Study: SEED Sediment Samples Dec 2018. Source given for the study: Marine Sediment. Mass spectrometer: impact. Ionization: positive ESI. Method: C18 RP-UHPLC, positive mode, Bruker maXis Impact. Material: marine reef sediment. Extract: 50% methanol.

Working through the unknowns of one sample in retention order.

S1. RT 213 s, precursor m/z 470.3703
(100.1121) 121 (C6H14N+)
(182.1539) 69 (C11H20NO+)
(209.1651) 241 (C12H21N2O+)
(210.1492) 284 (C12H20NO2+)
(211.1533) 39
(226.1913) 104 (C12H24N3O+)
(227.1769) 30
(228.1602) 24
(246.1488) 80 (C15H20NO2+)
(326.2806) 115 (C18H36N3O2+)
(327.2843) 26
(336.2289) 101 (C20H32O4+•)
(337.2316) 25
(435.3333) 336 (C24H43N4O3+ loss of H2O + NH3)
(436.3369) 114
(453.3438) 999 (C24H45N4O4+ loss of NH3)
(454.3469) 313
(455.3507) 46
Interpretation: Ion C24H48N5O4+, likely [M+NH4]+ of C24H44N4O4; structure open. Class: Lactams. Confidence 0.90.
Structure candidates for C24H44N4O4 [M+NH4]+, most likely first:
O=C1CCCCC(=O)NCCCCCCNC(=O)CCCCC(=O)NCCCCCCN1: 0.45
O=C1CCCCCNC(=O)CCCCCNC(=O)CCCCCNC(=O)CCCCCN1: 0.05
other: 0.50

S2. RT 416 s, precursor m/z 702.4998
(89.0600) 33
(133.0864) 57 (C6H13O3+)
(177.1124) 30
(227.2006) 999 (C14H27O2+)
(228.2044) 162
(702.4968) 27 (C34H72NO13+ precursor)
Interpretation: Likely CCCCCCCCCCCC(=O)OCCOCCOCCOCCOCCOCCOCCOCCOCCOCCOCCO or a close isomer (C34H68O13, [M+NH4]+). Class: Fatty Acyls. Confidence 0.76.
Structure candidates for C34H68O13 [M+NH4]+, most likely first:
CCCCCCCCCCCC(=O)OCCOCCOCCOCCOCCOCCOCCOCCOCCOCCOCCO: 0.76
other: 0.24

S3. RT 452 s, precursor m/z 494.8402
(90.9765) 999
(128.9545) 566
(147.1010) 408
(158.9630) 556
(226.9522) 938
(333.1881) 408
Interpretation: Reads as inorganic or metal-containing ion. Confidence 0.65.

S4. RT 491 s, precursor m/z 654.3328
(128.9536) 146
(158.9647) 296
(200.9547) 354
(216.9200) 128
(337.0264) 216 (C18H10O5P+)
(393.0897) 229 (C18H21NO5P2+•)
(525.1776) 316 (C25H35O8P2+)
(581.2426) 853 (C29H43O8P2+ loss of C4H11N)
(582.2455) 251
(583.2516) 181
(637.3055) 999 (C33H51O8P2+ loss of NH3)
(638.3115) 198
Interpretation: Tentative composition C33H54NO8P2+. Confidence 0.65.
